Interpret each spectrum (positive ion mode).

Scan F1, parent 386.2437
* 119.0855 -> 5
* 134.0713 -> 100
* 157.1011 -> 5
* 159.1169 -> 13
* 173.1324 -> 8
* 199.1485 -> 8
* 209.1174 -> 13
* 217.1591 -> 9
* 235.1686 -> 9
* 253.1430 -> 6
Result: Assigned ions: 209.1174 C12H17O3+, 159.1169 C12H15+, 134.0713 C7H8N3+. Tentative composition C22H32N3O3+. Confidence 0.54. tR 561 s.

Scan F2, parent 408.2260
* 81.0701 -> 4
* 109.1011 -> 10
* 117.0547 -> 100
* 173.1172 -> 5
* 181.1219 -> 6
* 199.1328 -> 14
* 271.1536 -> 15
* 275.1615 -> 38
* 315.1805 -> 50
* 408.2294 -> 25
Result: Low-mass fragments fit 117.0547 C5H9O3+, 109.1011 C8H13+. tR 561 s.

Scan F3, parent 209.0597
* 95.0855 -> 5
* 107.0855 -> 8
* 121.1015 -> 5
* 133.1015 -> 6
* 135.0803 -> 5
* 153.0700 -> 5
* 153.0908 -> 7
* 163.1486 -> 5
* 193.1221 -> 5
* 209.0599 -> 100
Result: Tentative composition C14H9O2+. tR 562 s.

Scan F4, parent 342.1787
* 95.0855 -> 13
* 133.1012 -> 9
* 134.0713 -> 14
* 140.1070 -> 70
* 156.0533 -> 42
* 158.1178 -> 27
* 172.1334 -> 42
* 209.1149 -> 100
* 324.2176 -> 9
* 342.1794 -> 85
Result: Low-mass fragments fit 172.1334 C9H18NO2+, 158.1178 C8H16NO2+, 140.1070 C8H14NO+, 134.0713 C7H8N3+, 95.0855 C7H11+. tR 566 s.

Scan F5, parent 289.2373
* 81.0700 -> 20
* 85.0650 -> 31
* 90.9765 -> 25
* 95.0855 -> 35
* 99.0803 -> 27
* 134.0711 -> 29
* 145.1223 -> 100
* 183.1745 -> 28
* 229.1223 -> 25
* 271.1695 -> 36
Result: Tentative composition C16H33O4+. Confidence 0.83. tR 567 s.

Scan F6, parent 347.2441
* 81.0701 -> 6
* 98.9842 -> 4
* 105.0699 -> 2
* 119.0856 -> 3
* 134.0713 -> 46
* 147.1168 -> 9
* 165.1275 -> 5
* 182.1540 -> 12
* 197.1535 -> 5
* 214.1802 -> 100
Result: Formula candidates: C19H31N4O2+, score 0.52. Low-mass fragments fit 147.1168 C11H15+, 134.0713 C7H8N3+, 81.0701 C6H9+. tR 568 s.

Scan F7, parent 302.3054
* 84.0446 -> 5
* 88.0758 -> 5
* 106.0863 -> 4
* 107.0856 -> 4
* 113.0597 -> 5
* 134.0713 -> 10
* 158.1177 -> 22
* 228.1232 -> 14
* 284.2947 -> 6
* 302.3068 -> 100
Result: The ion is C18H40NO2+. tR 570 s.

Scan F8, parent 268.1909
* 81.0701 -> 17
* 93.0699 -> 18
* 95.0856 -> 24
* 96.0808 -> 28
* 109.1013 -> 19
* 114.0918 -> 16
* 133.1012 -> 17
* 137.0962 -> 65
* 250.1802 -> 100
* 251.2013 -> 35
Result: Likely formula C15H25NO3 ([M+H]+, ion C15H26NO3+). Confidence 0.72. tR 573 s.

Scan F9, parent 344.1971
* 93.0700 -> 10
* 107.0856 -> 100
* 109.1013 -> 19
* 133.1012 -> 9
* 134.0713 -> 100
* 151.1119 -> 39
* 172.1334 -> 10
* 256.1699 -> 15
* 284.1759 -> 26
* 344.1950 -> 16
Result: Likely formula C19H25N3O3 ([M+H]+, ion C19H26N3O3+). Confidence 0.78. tR 574 s.

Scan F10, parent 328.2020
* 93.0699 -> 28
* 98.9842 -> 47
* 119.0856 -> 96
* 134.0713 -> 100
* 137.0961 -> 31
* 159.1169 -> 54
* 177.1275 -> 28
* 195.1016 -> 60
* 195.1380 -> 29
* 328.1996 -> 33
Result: Low-mass fragments fit 159.1169 C12H15+, 137.0961 C9H13O+, 134.0713 C7H8N3+, 119.0856 C9H11+, 93.0699 C7H9+. tR 577 s.

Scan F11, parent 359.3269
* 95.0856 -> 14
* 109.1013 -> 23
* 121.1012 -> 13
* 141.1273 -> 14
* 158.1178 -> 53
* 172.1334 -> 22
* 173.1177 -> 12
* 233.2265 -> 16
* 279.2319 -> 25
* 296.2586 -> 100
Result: Tentative composition C20H43N2O3+. Confidence 0.67. tR 582 s.

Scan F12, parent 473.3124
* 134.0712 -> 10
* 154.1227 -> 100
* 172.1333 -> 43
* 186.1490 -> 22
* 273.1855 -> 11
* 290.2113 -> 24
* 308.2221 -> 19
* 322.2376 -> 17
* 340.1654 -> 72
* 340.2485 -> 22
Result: Fragments: 172.1333 C9H18NO2+, 154.1227 C9H16NO+. Likely formula C26H40N4O4 ([M+H]+, ion C26H41N4O4+). Confidence 0.77. tR 588 s.

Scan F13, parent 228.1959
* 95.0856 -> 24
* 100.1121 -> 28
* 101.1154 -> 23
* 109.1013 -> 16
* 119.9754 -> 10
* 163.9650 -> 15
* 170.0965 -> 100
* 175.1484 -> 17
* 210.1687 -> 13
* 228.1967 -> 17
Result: The ion is C13H26NO2+. tR 590 s.

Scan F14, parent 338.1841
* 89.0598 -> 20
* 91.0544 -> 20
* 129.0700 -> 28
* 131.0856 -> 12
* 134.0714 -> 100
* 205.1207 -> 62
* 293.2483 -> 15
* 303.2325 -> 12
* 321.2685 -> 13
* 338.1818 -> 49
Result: Tentative composition C18H25N3NaO2+. Another ion of the same compound would help confirm this. Confidence 0.71. tR 591 s.

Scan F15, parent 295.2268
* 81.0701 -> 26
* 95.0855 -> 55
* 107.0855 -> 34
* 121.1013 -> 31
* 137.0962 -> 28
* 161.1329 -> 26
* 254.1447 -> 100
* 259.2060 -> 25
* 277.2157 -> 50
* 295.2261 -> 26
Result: Likely formula C18H30O3 ([M+H]+, ion C18H31O3+). Confidence 0.88. tR 591 s.

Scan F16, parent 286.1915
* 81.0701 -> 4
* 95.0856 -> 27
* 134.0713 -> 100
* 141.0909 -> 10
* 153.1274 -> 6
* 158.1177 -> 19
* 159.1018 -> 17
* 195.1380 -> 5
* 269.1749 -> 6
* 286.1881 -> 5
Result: Assigned ions: 153.1274 C10H17O+, 134.0713 C7H8N3+, 95.0856 C7H11+, 81.0701 C6H9+. Likely formula C17H23N3O ([M+H]+, ion C17H24N3O+). Confidence 0.85. tR 594 s.

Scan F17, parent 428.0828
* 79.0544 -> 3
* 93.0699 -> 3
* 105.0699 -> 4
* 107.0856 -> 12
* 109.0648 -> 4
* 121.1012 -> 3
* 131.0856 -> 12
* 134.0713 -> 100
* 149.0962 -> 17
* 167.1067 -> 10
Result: Formula candidates: C21H19ClN3O3S+, score 0.68. Top candidate: [M+H]+ of C21H18ClN3O3S. Low-mass fragments fit 167.1067 C10H15O2+, 149.0962 C10H13O+, 134.0713 C7H8N3+, 131.0856 C10H11+, 107.0856 C8H11+. tR 600 s.

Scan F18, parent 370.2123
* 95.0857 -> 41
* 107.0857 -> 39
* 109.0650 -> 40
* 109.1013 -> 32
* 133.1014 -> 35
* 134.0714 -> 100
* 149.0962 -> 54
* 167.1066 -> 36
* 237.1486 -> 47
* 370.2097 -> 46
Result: Formula candidates: C21H28N3O3+, score 0.81. Top candidate: [M+H]+ of C21H27N3O3. Assuming C21H28N3O3+: fragments: 237.1486 C14H21O3+, 149.0962 C10H13O+, 134.0714 C7H8N3+. tR 608 s.

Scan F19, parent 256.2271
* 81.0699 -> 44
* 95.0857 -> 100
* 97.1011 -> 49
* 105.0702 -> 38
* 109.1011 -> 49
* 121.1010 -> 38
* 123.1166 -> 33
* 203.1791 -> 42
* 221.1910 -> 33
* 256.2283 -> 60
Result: Fragments: 109.1011 C8H13+, 95.0857 C7H11+. Likely formula C15H26O2 ([M+NH4]+, ion C15H30NO2+). Confidence 0.84. tR 613 s.

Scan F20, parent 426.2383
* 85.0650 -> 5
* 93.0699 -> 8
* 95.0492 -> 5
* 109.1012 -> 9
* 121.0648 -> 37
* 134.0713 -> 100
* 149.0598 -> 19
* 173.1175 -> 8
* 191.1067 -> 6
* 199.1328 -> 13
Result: Formula candidates: C24H32N3O4+, score 0.29. Low-mass fragments fit 173.1175 C9H17O3+, 134.0713 C7H8N3+, 121.0648 C8H9O+, 109.1012 C8H13+, 93.0699 C7H9+. tR 613 s.

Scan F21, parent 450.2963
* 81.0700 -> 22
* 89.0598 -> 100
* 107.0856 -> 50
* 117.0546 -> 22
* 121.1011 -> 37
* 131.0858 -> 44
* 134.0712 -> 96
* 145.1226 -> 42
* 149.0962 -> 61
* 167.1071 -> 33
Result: Main product ions: 149.0962 C10H13O+, 145.1226 C8H17O2+, 134.0712 C7H8N3+, 131.0858 C10H11+, 121.1011 C9H13+, 107.0856 C8H11+. Tentative composition C24H40N3O5+. Confidence 0.60. tR 615 s.

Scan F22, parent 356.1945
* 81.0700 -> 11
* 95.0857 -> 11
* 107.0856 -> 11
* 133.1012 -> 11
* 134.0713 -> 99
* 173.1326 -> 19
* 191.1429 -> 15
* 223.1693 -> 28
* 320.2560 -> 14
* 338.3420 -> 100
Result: Low-mass fragments fit 173.1326 C13H17+, 134.0713 C7H8N3+, 133.1012 C10H13+, 107.0856 C8H11+, 81.0700 C6H9+. tR 620 s.

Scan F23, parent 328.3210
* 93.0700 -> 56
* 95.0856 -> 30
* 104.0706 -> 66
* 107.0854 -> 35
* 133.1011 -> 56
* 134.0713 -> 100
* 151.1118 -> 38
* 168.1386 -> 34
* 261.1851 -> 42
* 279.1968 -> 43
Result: Low-mass fragments fit 107.0854 C8H11+, 104.0706 C4H10NO2+, 95.0856 C7H11+, 93.0700 C7H9+. tR 623 s.

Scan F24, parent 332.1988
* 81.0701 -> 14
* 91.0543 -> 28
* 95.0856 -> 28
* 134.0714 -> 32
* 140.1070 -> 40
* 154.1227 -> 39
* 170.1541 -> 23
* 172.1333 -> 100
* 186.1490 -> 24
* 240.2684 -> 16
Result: Low-mass fragments fit 172.1333 C9H18NO2+, 154.1227 C9H16NO+, 140.1070 C8H14NO+, 134.0714 C7H8N3+, 95.0856 C7H11+. tR 623 s.

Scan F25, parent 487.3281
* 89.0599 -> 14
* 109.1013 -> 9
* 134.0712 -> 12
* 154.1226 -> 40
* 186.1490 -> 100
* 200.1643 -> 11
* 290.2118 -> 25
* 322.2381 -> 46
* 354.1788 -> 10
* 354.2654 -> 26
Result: Assigned ions: 322.2381 C19H32NO3+, 290.2118 C18H28NO2+, 186.1490 C10H20NO2+, 154.1226 C9H16NO+. Tentative composition C27H43N4O4+. Confidence 0.81. tR 624 s.

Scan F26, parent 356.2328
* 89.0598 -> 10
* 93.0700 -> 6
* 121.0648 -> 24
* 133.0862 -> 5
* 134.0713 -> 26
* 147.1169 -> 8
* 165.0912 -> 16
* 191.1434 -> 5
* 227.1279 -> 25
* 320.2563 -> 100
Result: Losses from the precursor: HCl to 320.2563. Low-mass fragments fit 165.0912 C10H13O2+, 147.1169 C11H15+, 134.0713 C7H8N3+, 121.0648 C8H9O+, 89.0598 C4H9O2+. tR 629 s.

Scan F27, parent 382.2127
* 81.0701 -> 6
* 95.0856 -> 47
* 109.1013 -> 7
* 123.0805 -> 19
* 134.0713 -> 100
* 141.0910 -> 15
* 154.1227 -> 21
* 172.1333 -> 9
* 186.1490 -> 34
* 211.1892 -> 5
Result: Formula candidates: C22H28N3O3+, score 0.82. Top candidate: [M+H]+ of C22H27N3O3. Low-mass fragments fit 154.1227 C9H16NO+, 141.0910 C8H13O2+, 134.0713 C7H8N3+, 123.0805 C8H11O+, 95.0856 C7H11+. tR 635 s.

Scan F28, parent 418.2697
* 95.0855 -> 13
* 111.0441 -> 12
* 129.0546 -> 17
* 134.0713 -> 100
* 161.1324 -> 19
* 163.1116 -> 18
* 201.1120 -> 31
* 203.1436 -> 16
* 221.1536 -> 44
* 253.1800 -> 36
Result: Formula candidates: C23H36N3O4+, score 0.57. Top candidate: [M+H]+ of C23H35N3O4. Low-mass fragments fit 163.1116 C11H15O+, 161.1324 C12H17+, 134.0713 C7H8N3+, 129.0546 C6H9O3+, 95.0855 C7H11+. tR 640 s.

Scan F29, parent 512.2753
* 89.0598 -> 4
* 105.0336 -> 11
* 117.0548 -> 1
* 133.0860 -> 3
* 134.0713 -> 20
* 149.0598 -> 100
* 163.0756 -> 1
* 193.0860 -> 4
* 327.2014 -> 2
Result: Formula candidates: C28H38N3O6+, score 0.61. Top candidate: [M+H]+ of C28H37N3O6. Low-mass fragments fit 134.0713 C7H8N3+. tR 641 s.

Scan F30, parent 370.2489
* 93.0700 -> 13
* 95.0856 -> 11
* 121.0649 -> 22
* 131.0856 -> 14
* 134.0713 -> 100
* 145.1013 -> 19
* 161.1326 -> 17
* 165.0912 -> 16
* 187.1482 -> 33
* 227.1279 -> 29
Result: Formula candidates: C22H32N3O2+, score 0.52. Top candidate: [M+H]+ of C22H31N3O2. Assuming C22H32N3O2+: peaks explained: 187.1482 C14H19+, 134.0713 C7H8N3+. tR 643 s.

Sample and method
Source given for the study: environmental samples
Acquired on: Q Exactive
Setting: coral reef
Material: reef water dissolved organic matter
Data set: Moorea2021 Diel PearlJam Recharge
Tags: Coral reefs, DOM
